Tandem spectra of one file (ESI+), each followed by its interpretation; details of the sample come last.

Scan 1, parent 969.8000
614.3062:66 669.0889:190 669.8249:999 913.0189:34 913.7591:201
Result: Ion formula probably C56H110N2O8P+. tR 1282 s.

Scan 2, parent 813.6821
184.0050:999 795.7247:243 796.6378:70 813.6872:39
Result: Probably SM 42:2;O2, C47H93N2O6P, as [M+H]+. A better scan would help confirm this. tR 1394 s.

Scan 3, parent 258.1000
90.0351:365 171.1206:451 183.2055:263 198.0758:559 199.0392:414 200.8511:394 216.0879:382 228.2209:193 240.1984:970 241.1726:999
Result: Mass differences fit C2H2O to 216.0879. Formula: undetermined. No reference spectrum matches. tR 1830 s.

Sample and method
Mass spectrometer: LTQ Velos ETD
Run type: pooled QC
Method: lipidomics LC-MS/MS positive mode
Study: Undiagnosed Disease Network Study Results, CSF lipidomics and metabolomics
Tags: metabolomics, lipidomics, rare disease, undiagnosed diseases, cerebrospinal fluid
